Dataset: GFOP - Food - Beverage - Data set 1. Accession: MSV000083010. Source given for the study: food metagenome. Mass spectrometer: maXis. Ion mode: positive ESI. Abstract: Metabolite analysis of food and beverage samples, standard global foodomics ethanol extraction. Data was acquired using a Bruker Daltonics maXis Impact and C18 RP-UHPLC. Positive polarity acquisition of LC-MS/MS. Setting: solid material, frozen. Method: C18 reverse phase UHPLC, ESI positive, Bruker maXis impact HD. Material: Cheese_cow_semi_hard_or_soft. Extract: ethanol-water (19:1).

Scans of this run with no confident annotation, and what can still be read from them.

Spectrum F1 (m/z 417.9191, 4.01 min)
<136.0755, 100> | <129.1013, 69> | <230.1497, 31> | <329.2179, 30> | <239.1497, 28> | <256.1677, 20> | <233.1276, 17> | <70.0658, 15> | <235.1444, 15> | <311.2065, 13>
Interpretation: Fragments with one fitting formula: 70.0658 C4H8N+. Commonly read as 70.0658 (proline immonium), though other structures fit.

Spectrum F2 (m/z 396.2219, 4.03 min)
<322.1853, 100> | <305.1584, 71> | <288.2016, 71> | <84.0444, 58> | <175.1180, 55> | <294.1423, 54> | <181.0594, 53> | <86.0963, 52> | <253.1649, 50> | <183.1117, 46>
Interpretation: Losses from the precursor: C3H9NO2 to 305.1584. Fragments with one fitting formula: 86.0963 C5H12N+, 84.0444 C4H6NO+. Commonly read as 86.0963 (leucine or isoleucine immonium), 84.0444 (glutamate or glutamine fragment), though other structures fit.

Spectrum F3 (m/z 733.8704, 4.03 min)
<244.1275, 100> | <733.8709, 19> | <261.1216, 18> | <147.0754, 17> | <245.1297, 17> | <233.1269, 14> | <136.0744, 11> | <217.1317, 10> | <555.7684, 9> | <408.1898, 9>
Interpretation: Fragments with one fitting formula: 147.0754 C5H11N2O3+.

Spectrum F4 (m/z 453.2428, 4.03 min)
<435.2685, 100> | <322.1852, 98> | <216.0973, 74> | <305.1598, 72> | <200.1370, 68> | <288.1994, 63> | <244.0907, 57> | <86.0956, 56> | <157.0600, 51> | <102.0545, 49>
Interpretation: Fragments with one fitting formula: 157.0600 C6H9N2O3+, 102.0545 C4H8NO2+, 86.0956 C5H12N+. Commonly read as 86.0956 (leucine or isoleucine immonium), though other structures fit.

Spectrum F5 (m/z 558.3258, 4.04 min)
<360.1897, 100> | <263.1373, 87> | <361.1933, 23> | <264.1403, 14> | <169.0961, 8> | <141.1013, 7> C7H13N2O+ | <227.1013, 7> | <217.1320, 7> | <171.1475, 6> | <129.1017, 6>
Interpretation: Likely CC(C)C(N)C(=O)NC(C(=O)N1CCCC1C(=O)N1CCCC1C(=O)NC(Cc1ccccc1)C(=O)O)C(C)C or a close isomer (C29H43N5O6, [M+H]+). Class: Polypeptides.
Possible structures for C29H43N5O6 [M+H]+ (probability): CC(C)C(N)C(=O)NC(C(=O)N1CCCC1C(=O)N1CCCC1C(=O)NC(Cc1ccccc1)C(=O)O)C(C)C 77% | other 23%

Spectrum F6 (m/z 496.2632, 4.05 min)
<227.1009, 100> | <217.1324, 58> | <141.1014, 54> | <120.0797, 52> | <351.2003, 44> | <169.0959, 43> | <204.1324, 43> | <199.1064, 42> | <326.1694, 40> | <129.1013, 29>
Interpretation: No annotation.

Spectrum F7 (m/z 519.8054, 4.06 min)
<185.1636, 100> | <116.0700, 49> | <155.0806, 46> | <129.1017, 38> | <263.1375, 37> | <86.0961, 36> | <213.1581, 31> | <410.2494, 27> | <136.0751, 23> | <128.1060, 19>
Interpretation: Fragments with one fitting formula: 116.0700 C5H10NO2+, 86.0961 C5H12N+. Commonly read as 86.0961 (leucine or isoleucine immonium), though other structures fit.

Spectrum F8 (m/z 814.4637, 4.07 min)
<814.4620, 100> precursor | <244.0914, 81> | <358.1335, 71> | <683.3669, 69> C34H49N7O8+• | <327.2012, 68> | <570.2868, 63> | <456.2443, 60> | <471.2207, 58> | <228.1341, 48> C10H18N3O3+ | <213.1577, 46>
Interpretation: Tentative composition C36H64N9O12+.

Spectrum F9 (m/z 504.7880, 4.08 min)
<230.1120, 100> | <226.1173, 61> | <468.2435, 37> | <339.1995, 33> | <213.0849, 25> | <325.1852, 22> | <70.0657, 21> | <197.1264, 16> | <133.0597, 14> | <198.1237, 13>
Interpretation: Fragments with one fitting formula: 70.0657 C4H8N+. Commonly read as 70.0657 (proline immonium), though other structures fit.

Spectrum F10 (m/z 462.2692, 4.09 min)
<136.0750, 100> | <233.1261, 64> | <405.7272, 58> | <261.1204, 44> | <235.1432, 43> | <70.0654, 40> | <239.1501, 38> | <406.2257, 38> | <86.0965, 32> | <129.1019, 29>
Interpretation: Fragments with one fitting formula: 86.0965 C5H12N+, 70.0654 C4H8N+. Commonly read as 86.0965 (leucine or isoleucine immonium), 70.0654 (proline immonium), though other structures fit.

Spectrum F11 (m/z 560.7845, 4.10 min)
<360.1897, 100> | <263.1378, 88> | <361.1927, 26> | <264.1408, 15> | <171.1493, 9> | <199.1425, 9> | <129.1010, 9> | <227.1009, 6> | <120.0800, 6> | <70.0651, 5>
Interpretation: Fragments with one fitting formula: 70.0651 C4H8N+.

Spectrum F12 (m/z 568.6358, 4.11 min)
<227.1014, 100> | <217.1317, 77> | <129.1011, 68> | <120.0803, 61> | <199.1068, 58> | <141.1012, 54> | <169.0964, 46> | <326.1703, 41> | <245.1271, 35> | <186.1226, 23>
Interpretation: Unassigned.

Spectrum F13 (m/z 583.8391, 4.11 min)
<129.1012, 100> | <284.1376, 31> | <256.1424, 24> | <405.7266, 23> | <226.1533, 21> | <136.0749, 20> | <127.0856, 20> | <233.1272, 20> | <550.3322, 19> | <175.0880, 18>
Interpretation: Unknown.

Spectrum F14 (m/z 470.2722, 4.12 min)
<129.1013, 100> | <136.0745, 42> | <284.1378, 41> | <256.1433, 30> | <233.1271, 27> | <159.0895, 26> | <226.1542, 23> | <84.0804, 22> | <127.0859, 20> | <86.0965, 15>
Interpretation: Fragments with one fitting formula: 86.0965 C5H12N+, 84.0804 C5H10N+. Commonly read as 84.0804 (lysine or pipecolate immonium), though other structures fit.

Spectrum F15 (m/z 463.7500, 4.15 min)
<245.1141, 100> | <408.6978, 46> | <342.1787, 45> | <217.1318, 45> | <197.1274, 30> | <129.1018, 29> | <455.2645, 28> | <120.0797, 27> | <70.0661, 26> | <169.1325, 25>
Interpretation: Fragments with one fitting formula: 70.0661 C4H8N+. Commonly read as 70.0661 (proline immonium), though other structures fit.

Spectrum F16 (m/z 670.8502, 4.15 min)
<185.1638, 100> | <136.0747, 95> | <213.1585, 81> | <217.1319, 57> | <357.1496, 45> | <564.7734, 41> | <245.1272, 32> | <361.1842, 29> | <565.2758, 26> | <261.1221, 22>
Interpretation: Unknown.

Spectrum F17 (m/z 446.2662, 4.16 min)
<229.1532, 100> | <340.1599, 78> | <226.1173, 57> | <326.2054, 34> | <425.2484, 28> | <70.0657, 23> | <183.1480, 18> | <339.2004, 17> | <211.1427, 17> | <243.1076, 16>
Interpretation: Fragments with one fitting formula: 70.0657 C4H8N+. Commonly read as 70.0657 (proline immonium), though other structures fit.

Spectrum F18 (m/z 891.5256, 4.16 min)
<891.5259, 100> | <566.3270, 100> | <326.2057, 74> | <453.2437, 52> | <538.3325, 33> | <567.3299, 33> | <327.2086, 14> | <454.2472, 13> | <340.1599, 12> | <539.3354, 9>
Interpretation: Tentatively CCC(C)C(NC(=O)C(CC(N)=O)NC(=O)C(CCC(N)=O)NC(=O)C1CCCN1C(=O)C(N)CC(C)C)C(=O)N1CCCC1C(=O)N1CCCC1C(=O)NC(CC(C)C)C(=O)O or a related isomer (C42H70N10O11, [M+H]+).
Possible structures for C42H70N10O11 [M+H]+ (probability): CCC(C)C(NC(=O)C(CC(N)=O)NC(=O)C(CCC(N)=O)NC(=O)C1CCCN1C(=O)C(N)CC(C)C)C(=O)N1CCCC1C(=O)N1CCCC1C(=O)NC(CC(C)C)C(=O)O 13% | other 87%

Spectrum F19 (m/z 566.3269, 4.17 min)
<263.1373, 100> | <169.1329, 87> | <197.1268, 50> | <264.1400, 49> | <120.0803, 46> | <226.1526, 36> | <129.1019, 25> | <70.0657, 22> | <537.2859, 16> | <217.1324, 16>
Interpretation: Fragments with one fitting formula: 70.0657 C4H8N+. Commonly read as 70.0657 (proline immonium), though other structures fit.

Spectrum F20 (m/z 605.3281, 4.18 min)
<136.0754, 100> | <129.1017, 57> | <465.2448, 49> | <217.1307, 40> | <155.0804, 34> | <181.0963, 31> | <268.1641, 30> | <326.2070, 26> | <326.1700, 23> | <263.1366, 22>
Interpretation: Unassigned.

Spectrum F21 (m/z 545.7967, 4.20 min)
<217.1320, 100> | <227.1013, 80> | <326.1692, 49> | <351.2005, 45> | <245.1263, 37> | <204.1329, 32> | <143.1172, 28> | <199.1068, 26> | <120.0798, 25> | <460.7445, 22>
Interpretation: Unknown.

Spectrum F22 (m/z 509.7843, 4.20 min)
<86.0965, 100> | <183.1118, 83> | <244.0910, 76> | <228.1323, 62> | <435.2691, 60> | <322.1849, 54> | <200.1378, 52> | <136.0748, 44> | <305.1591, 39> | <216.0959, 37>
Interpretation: Fragments with one fitting formula: 86.0965 C5H12N+. Commonly read as 86.0965 (leucine or isoleucine immonium), though other structures fit.

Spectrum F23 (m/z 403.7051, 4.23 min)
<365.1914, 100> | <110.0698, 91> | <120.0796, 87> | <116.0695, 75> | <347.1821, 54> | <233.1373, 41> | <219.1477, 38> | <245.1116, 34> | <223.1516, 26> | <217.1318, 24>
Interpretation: Fragments with one fitting formula: 116.0695 C5H10NO2+.

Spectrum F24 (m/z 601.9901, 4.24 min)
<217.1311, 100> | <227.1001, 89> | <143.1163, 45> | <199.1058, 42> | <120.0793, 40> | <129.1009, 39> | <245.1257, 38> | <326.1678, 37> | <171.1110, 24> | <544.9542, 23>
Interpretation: Unassigned.

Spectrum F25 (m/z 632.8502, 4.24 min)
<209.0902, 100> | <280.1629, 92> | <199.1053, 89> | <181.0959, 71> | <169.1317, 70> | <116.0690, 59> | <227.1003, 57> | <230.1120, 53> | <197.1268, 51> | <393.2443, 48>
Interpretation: Unknown.

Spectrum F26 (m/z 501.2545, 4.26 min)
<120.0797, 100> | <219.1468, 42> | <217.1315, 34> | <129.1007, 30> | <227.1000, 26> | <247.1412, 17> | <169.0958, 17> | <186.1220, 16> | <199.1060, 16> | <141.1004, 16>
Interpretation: Unknown.

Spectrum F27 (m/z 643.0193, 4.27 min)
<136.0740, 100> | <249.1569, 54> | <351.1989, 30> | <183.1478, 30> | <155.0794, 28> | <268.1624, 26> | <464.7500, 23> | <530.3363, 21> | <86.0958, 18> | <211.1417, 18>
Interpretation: Fragments with one fitting formula: 86.0958 C5H12N+. Commonly read as 86.0958 (leucine or isoleucine immonium), though other structures fit.

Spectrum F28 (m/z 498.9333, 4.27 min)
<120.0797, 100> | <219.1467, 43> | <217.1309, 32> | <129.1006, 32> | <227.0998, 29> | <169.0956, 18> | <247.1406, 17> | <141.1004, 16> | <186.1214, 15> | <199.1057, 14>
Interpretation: No confident match or formula.

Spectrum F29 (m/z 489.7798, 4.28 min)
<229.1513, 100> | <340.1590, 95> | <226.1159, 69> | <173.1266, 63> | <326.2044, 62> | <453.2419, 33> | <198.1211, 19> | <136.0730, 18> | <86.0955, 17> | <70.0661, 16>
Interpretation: Fragments with one fitting formula: 86.0955 C5H12N+, 70.0661 C4H8N+. Commonly read as 86.0955 (leucine or isoleucine immonium), 70.0661 (proline immonium), though other structures fit.

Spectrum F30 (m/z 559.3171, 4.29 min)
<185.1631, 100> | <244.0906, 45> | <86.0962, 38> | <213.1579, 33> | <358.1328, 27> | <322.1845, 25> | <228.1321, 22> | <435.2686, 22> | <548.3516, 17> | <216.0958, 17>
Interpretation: Fragments with one fitting formula: 86.0962 C5H12N+. Commonly read as 86.0962 (leucine or isoleucine immonium), though other structures fit.

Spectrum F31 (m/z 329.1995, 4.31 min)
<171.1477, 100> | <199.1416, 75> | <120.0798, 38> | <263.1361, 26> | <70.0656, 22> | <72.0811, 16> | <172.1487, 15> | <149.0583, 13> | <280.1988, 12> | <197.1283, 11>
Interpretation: Fragments with one fitting formula: 72.0811 C4H10N+, 70.0656 C4H8N+. Commonly read as 70.0656 (proline immonium), though other structures fit.

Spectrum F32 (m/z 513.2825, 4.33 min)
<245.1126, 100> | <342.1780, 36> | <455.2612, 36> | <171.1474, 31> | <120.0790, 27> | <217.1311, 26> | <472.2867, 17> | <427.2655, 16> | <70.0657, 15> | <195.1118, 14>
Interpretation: Fragments with one fitting formula: 70.0657 C4H8N+.

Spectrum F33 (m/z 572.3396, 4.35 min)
<473.2720, 100> | <376.2199, 35> C15H30N5O6+ | <474.2746, 31> | <169.1319, 29> | <197.1265, 29> C8H15N5O+• | <217.1312, 20> | <245.1261, 18> | <279.1673, 16> | <572.3394, 12> precursor | <120.0797, 8>
Interpretation: The ion is C30H46N5O6+. Class: Polypeptides.

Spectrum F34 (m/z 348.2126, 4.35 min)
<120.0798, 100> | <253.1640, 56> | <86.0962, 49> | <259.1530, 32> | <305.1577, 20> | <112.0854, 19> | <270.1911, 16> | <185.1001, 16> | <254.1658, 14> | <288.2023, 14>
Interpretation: Fragments with one fitting formula: 86.0962 C5H12N+. Commonly read as 86.0962 (leucine or isoleucine immonium), though other structures fit. Candidate ion formulas, none certain: C15H30N3O6+, score 0.09.
